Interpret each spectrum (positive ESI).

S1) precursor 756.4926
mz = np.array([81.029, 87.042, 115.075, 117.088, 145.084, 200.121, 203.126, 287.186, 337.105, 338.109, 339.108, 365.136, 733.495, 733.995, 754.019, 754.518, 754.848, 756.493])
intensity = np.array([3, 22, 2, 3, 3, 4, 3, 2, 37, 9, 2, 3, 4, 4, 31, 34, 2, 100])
Tentative composition C40H70NO12+. This scan alone may not settle the call. Retention 525 s.

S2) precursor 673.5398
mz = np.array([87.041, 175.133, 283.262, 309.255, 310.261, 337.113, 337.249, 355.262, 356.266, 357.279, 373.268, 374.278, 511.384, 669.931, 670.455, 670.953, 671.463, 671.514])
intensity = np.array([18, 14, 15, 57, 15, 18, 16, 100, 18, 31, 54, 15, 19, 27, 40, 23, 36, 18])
The ion is C42H73O6+. Much of the strong signal is not assigned to this ion. Retention 519 s.

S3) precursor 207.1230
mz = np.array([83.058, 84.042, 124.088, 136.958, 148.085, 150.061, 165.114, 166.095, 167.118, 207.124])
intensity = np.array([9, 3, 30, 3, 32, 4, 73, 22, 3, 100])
assignment = ["", "", "", "", "", "", "C8H13N4+", "", "", "C10H15N4O+ precursor"]
Tentative composition C10H15N4O+. This scan alone may not settle the call. Retention 510 s.

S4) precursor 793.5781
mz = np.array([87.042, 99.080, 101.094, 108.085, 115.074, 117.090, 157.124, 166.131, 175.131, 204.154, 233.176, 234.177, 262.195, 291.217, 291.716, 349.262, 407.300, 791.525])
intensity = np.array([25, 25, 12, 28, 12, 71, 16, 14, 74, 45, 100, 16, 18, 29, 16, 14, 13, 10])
Low-mass fragments fit 99.080 C6H11O+. Formula: undetermined. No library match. Retention 526 s.

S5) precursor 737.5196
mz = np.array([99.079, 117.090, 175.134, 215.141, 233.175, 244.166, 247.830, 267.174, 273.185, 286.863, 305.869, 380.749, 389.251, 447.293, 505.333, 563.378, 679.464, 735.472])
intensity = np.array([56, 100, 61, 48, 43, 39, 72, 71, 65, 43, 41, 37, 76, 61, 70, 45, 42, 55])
Formula: undetermined. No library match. Retention 517 s.

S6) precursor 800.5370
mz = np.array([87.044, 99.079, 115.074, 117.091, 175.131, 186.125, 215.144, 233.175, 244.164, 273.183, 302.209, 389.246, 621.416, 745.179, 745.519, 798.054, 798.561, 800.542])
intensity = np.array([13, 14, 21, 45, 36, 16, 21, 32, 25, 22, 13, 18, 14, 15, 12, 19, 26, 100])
Low-mass fragments fit 87.044 C4H7O2+. Formula: undetermined. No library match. Retention 531 s.

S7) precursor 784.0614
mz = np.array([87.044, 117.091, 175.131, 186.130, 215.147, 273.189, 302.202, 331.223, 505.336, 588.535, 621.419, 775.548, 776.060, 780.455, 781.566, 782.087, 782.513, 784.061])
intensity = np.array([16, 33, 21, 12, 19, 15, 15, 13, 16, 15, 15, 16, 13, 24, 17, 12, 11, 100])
Low-mass fragments fit 117.091 C6H13O2+, 87.044 C4H7O2+. Formula: undetermined. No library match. Retention 512 s.

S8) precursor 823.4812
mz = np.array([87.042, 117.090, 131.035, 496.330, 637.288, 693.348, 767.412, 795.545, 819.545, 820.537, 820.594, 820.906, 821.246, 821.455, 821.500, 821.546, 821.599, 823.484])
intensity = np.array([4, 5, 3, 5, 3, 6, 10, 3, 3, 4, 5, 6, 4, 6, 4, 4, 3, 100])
Tentative composition C42H72NaO14+. This scan alone may not settle the call. Retention 524 s.

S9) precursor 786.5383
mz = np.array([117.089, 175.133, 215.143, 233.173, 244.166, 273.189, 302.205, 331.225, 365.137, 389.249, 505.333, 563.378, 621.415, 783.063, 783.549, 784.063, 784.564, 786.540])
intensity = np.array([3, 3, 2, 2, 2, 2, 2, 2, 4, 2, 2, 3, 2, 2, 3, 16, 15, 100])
Tentative composition C46H77NO7P+. This scan alone may not settle the call. Retention 519 s.

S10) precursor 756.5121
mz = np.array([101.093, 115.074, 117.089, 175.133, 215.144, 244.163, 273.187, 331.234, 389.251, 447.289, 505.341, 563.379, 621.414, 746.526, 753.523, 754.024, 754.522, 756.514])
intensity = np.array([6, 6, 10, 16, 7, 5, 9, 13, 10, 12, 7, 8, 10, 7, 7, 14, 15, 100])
Tentative composition C41H75NO9P+. This scan alone may not settle the call. Retention 508 s.

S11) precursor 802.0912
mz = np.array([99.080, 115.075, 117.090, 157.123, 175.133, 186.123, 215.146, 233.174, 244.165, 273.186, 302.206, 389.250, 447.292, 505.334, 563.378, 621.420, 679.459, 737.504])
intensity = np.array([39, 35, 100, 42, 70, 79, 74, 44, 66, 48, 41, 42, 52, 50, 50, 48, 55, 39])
Low-mass fragments fit 157.123 C9H17O2+. Formula: undetermined. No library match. Retention 527 s.

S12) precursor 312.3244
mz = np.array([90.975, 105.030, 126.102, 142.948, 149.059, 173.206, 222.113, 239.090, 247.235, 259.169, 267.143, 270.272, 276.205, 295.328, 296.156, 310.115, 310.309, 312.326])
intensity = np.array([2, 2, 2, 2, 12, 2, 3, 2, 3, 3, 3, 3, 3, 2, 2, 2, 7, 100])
Tentative composition C20H42NO+. This scan alone may not settle the call. Retention 529 s.

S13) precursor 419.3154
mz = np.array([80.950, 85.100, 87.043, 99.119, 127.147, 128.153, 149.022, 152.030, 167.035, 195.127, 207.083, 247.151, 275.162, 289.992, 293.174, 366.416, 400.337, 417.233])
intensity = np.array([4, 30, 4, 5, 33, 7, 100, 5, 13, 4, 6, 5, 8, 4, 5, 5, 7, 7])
assignment = ["", "C6H13+", "", "", "", "", "C8H5O3+", "", "", "", "", "", "", "", "C17H25O4+", "", "", ""]
Ion C26H43O4+, likely [M+H]+ of C26H42O4; structure open. Class: Benzene and substituted derivatives. This scan alone may not settle the call. Retention 522 s.
Ranked candidates for C26H42O4 [M+H]+: Diisononyl phthalate, CC(C)CCCCCCOC(=O)c1ccccc1C(=O)OCCCCCCC(C)C: 23% | bis(4,5-dimethylheptyl) benzene-1,2-dicarboxylate, CCC(C)C(C)CCCOC(=O)c1ccccc1C(=O)OCCCC(C)C(C)CC: 4% | CCCC(C)(C)CCCOC(=O)c1ccccc1C(=O)OCCCC(C)CC(C)C: 3% | Bis(3,5,5-trimethylhexyl) phthalate, CC(CCOC(=O)c1ccccc1C(=O)OCCC(C)CC(C)(C)C)CC(C)(C)C: 3% | not listed: 67%

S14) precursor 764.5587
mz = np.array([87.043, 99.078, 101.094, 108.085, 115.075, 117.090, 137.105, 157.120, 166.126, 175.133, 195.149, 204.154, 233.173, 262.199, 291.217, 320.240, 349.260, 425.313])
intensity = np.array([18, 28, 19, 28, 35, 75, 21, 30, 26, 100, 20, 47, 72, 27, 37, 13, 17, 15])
Tentative composition C44H79NO7P+. This scan alone may not settle the call. Retention 516 s.

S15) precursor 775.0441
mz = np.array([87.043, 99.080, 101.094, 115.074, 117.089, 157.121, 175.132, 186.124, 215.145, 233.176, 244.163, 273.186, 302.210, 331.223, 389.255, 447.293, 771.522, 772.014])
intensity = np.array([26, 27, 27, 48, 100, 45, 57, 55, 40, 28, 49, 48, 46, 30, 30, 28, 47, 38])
Low-mass fragments fit 87.043 C4H7O2+. Formula: undetermined. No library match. Retention 519 s.

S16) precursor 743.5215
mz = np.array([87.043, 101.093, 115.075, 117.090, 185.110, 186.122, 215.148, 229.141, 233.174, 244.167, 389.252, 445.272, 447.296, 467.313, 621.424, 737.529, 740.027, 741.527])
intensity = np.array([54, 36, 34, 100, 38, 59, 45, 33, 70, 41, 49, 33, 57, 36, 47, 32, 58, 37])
Low-mass fragments fit 115.075 C6H11O2+, 87.043 C4H7O2+. Formula: undetermined. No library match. Retention 510 s.

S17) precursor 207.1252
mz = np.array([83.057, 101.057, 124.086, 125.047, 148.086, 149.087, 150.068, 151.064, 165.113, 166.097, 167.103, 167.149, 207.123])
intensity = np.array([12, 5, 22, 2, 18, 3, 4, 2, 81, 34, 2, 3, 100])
assignment = ["", "", "", "", "C8H10N3+", "", "", "", "C8H13N4+", "C8H12N3O+", "", "", "C10H15N4O+ precursor"]
Tentative composition C10H15N4O+. This scan alone may not settle the call. Retention 521 s.

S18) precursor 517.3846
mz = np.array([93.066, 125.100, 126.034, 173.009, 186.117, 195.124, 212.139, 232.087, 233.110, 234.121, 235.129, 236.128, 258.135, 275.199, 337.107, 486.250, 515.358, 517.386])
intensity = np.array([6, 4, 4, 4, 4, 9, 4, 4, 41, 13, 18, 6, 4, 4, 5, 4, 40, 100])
Tentative composition C30H54NaO5+. This scan alone may not settle the call. Retention 527 s.

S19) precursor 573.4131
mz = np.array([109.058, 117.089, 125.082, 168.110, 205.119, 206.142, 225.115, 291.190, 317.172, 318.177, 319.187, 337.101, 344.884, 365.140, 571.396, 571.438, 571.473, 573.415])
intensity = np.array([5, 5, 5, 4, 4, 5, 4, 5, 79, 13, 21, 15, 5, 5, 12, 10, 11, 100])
assignment = ["", "", "", "", "C11H18NaO2+", "", "", "", "C17H26NaO4+", "", "C17H28NaO4+", "", "", "", "", "", "", "C33H58NaO6+ precursor"]
Tentative composition C33H58NaO6+. Retention 521 s.

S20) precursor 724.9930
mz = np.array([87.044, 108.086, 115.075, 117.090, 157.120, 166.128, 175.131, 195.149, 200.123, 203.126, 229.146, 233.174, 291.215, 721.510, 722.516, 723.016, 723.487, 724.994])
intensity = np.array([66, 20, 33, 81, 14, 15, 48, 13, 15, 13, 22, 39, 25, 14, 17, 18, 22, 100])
Low-mass fragments fit 115.075 C6H11O2+, 87.044 C4H7O2+. Formula: undetermined. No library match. Retention 516 s.

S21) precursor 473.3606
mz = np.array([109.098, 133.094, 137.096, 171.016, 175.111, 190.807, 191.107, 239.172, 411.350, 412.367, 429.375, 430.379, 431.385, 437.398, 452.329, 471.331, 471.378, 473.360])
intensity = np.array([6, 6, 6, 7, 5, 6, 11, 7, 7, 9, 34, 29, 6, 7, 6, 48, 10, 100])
Tentative composition C30H49O4+. This scan alone may not settle the call. Retention 529 s.

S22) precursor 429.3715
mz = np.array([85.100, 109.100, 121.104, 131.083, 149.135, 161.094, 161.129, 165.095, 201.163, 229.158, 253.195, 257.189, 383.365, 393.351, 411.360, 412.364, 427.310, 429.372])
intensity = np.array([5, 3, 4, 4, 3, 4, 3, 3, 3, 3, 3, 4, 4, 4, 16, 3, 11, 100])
The ion is C29H49O2+. Retention 509 s.

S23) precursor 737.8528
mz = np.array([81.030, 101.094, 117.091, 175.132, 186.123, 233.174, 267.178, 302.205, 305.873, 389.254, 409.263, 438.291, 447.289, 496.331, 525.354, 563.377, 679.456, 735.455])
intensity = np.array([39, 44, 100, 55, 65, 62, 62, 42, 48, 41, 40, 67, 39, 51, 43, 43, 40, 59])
Formula: undetermined. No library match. Retention 519 s.

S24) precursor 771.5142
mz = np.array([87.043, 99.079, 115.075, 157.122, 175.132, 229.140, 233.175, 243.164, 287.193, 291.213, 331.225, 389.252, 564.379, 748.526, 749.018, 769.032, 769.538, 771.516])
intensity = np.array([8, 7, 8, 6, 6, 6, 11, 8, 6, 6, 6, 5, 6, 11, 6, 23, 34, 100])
Low-mass fragments fit 157.122 C9H17O2+, 87.043 C4H7O2+. Formula: undetermined. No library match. Retention 523 s.

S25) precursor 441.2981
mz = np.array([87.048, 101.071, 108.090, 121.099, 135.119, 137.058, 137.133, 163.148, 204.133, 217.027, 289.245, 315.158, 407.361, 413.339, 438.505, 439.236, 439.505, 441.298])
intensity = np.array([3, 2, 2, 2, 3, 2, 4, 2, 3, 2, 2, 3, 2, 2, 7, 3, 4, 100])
Tentative composition C26H42NaO4+. This scan alone may not settle the call. Retention 521 s.

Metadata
Organism: Homo sapiens
Acquired on: maXis
Run details: material: feces
Data set: Danone fermentation study
